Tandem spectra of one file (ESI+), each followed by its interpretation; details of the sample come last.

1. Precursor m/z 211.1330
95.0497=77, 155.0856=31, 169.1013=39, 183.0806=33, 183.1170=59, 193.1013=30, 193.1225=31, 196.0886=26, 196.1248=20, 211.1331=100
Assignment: Likely formula C12H18O3 ([M+H]+, ion C12H19O3+). RT = 9.3 min

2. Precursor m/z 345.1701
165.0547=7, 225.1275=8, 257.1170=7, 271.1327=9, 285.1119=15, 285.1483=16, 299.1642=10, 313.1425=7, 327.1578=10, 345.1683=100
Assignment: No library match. No formula scored well. RT = 9.6 min

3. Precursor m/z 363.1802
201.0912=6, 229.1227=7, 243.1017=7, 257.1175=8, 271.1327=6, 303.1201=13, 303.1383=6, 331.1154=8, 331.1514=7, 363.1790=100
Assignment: Fragments: 271.1327 C17H19O3+, 257.1175 C16H17O3+, 243.1017 C15H15O3+, 229.1227 C15H17O2+, 201.0912 C13H13O2+. Likely formula C20H26O6 ([M+H]+, ion C20H27O6+). RT = 9.5 min

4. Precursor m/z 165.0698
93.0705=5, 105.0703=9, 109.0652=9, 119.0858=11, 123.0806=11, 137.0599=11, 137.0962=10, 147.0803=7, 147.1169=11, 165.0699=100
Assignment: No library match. No formula scored well. RT = 9.2 min

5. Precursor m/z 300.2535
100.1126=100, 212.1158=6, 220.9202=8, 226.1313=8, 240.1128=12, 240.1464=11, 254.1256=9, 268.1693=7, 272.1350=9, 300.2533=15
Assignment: Tentative composition C17H34NO3+. RT = 9.3 min.
Structure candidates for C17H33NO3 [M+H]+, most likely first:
CCCCCCCCCC(=O)NC(CCCCC)C(=O)O (in silico), p=12%
something else, p=88%

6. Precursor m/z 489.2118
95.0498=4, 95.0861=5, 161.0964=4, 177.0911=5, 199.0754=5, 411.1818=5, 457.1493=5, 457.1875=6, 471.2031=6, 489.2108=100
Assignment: [M+H]+ of C26H32O9; a weak lead is Terretonin, C=C1CC2(O)C3(C)CCC(=O)C(C)(C)C3=C(O)C(=O)C2(C)C2C(=O)OC(C)(C(=O)OC)C(=O)C12C or something close to it. RT = 9.5 min.
Structure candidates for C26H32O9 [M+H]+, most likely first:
Terretonin, C=C1CC2(O)C3(C)CCC(=O)C(C)(C)C3=C(O)C(=O)C2(C)C2C(=O)OC(C)(C(=O)OC)C(=O)C12C, p=50%
C=C1CC2C3(C)C(=C(O)C(=O)C2(C)C2(C(=O)OC)C(=O)C(C)OC(=O)C12C)C(C)(C)C(=O)CC3O, p=6%
C=C1C2CC3(C)C(c4ccoc4)OC(=O)CC13OC1C(OC(C)=O)C(CO)C(C)(C)OC(C=O)C21, p=3%
Terretonin E, C=C1CC2C3(C)C(=C(O)C(=O)C2(C)C2(C(=O)OC)C(=O)OC(C)C(=O)C12C)C(C)(C)C(=O)CC3O, p=3%
something else, p=38%

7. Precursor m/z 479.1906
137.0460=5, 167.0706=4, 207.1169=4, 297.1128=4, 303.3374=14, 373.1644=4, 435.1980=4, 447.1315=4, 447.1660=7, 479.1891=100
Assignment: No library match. No formula scored well. Neutral losses: CH4O to 447.1660. Small ions: 137.0460 C5H5N4O+. RT = 9.1 min

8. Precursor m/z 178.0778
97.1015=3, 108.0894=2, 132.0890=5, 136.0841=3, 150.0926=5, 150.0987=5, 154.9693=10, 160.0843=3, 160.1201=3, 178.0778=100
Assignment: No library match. No formula scored well. RT = 9.5 min

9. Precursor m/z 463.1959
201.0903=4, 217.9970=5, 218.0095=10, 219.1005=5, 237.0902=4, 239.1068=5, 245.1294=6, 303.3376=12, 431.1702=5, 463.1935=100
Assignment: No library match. No formula scored well. Neutral losses: CH4O to 431.1702. RT = 9.1 min

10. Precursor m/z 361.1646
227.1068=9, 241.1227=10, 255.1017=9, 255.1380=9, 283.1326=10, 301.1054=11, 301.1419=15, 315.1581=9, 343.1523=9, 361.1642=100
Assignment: Likely formula C20H24O6 ([M+H]+, ion C20H25O6+). RT = 9.1 min

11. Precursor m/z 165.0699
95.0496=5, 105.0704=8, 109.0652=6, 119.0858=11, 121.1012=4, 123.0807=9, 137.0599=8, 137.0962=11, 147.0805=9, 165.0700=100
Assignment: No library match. No formula scored well. RT = 9.3 min

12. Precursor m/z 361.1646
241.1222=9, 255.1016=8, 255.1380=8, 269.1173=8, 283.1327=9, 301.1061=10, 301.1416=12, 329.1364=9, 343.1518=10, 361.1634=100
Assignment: Main product ions: 283.1327 C18H19O3+, 241.1222 C16H17O2+. Likely formula C20H24O6 ([M+H]+, ion C20H25O6+). RT = 9.6 min

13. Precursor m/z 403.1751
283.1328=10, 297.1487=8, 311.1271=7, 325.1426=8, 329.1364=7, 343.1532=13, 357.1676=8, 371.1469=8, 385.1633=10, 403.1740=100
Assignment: Likely formula C22H26O7 ([M+H]+, ion C22H27O7+). A better scan would help confirm this. RT = 9.2 min

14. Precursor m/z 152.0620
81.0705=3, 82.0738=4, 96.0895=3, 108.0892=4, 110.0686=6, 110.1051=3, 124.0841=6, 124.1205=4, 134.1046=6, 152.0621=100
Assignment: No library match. No formula scored well. RT = 9.2 min

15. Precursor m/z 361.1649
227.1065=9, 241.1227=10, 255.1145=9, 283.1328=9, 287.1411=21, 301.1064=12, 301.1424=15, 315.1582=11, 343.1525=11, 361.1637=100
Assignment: Ion formula C20H25O6+; adduct and structure open. RT = 9.3 min.
Structure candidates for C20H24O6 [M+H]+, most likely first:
COC(=O)C12C(=O)CCCC1CC(=O)C1=C2CCC2(C)C(=O)CCC12O, p=7%
C=C1CC23CC1(O)CCC2C12CC4OC4C(C)(C(=O)O1)C2C3C(=O)OC, p=5%
something else, p=88%

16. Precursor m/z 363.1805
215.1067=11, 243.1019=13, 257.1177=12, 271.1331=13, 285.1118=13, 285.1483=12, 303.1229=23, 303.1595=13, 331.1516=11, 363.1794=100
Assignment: Main product ions: 303.1595 C18H23O4+, 303.1229 C17H19O5+, 285.1483 C18H21O3+, 271.1331 C17H19O3+, 257.1177 C16H17O3+, 243.1019 C15H15O3+. Likely formula C20H26O6 ([M+H]+, ion C20H27O6+). RT = 9.6 min

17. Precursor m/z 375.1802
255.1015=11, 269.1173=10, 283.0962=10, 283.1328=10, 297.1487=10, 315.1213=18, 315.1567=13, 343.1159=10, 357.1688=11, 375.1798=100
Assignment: Likely formula C21H26O6 ([M+H]+, ion C21H27O6+). RT = 9.6 min

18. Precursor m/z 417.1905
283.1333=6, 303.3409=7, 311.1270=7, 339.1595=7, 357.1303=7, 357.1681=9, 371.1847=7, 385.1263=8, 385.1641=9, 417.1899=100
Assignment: Main product ions: 339.1595 C21H23O4+, 283.1333 C18H19O3+. Likely formula C23H28O7 ([M+H]+, ion C23H29O7+). RT = 9.5 min

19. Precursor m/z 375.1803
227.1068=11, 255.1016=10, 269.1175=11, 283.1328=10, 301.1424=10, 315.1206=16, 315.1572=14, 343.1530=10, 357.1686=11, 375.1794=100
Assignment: Fragments: 269.1175 C17H17O3+, 255.1016 C16H15O3+, 227.1068 C15H15O2+. Likely formula C21H26O6 ([M+H]+, ion C21H27O6+). RT = 9.4 min

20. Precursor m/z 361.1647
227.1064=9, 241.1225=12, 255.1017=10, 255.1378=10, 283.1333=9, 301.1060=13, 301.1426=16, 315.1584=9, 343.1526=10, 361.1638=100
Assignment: Peaks explained: 283.1333 C18H19O3+, 255.1378 C17H19O2+, 255.1017 C16H15O3+, 241.1225 C16H17O2+. Likely formula C20H24O6 ([M+H]+, ion C20H25O6+). RT = 9.2 min

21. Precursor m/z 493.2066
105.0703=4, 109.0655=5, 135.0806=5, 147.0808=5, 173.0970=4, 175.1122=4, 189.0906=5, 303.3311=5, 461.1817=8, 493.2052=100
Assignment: Likely formula C25H32O10 ([M+H]+, ion C25H33O10+). RT = 9.6 min

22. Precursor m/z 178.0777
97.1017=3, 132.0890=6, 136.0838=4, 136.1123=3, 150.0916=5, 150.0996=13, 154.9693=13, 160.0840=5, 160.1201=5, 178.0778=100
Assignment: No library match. No formula scored well. RT = 9.3 min

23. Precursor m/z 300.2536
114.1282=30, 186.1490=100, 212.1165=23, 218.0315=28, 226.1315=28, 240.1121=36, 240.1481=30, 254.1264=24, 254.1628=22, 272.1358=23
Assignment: Tentative composition C17H34NO3+. RT = 9.4 min

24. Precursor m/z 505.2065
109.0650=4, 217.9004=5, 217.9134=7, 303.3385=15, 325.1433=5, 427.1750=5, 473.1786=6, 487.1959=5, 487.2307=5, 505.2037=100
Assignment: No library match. No formula scored well. Neutral losses: C6H12O6 to 325.1433. Small ions: 109.0650 C7H9O+. RT = 9.1 min

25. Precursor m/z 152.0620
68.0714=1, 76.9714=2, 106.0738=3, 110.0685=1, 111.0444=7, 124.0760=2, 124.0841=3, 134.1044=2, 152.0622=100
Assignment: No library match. No formula scored well. RT = 9.4 min

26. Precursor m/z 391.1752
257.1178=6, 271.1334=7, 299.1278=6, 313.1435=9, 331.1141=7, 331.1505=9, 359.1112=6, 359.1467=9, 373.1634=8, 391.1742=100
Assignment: Likely formula C21H26O7 ([M+H]+, ion C21H27O7+). RT = 9.4 min

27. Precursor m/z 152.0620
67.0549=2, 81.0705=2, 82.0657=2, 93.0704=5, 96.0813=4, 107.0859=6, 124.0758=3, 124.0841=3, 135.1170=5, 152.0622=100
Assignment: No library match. No formula scored well. RT = 9.2 min

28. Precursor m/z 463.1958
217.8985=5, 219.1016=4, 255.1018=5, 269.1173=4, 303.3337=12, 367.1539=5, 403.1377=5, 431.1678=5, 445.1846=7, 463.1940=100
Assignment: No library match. No formula scored well. RT = 9.3 min

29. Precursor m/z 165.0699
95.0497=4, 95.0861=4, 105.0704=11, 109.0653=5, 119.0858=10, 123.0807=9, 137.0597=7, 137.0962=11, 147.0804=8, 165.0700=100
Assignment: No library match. No formula scored well. RT = 9.6 min

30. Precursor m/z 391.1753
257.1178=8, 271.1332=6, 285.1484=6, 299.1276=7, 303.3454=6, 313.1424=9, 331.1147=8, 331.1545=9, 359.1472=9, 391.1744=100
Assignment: Fragment formulas: 331.1545 C19H23O5+, 299.1276 C18H19O4+, 257.1178 C16H17O3+. Likely formula C21H26O7 ([M+H]+, ion C21H27O7+). RT = 9.3 min

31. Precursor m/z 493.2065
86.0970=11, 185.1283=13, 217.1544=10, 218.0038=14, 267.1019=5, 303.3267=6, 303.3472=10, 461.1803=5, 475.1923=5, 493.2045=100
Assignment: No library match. No formula scored well. Small ions: 86.0970 C5H12N+. Possible markers: 86.0970 (leucine or isoleucine immonium). RT = 9.3 min

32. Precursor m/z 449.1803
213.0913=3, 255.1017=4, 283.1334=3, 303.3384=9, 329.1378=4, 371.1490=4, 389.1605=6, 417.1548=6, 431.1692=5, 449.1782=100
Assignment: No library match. No formula scored well. Neutral losses: CH4O to 417.1548, C2H4O2 to 389.1605. RT = 9.1 min

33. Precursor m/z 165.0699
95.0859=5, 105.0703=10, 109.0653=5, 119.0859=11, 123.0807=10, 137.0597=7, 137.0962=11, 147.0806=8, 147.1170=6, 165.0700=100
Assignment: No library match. No formula scored well. RT = 9.7 min

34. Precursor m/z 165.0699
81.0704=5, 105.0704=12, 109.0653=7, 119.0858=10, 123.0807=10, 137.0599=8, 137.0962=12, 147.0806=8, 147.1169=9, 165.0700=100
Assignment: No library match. No formula scored well. RT = 9.4 min

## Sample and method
Listed for the study as a whole: Synechococcus, environmental samples
MS platform: Orbitrap QExactive HF
Study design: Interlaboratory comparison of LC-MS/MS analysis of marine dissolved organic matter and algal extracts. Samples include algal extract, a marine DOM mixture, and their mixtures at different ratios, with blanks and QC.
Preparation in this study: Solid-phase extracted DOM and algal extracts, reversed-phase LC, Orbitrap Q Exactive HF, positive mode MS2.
Material: mixture of algal extract and marine DOM
Data set: DOM Interlab-LCMS 2021 - lab15
Keywords: DOM, Interlab Study
Accession: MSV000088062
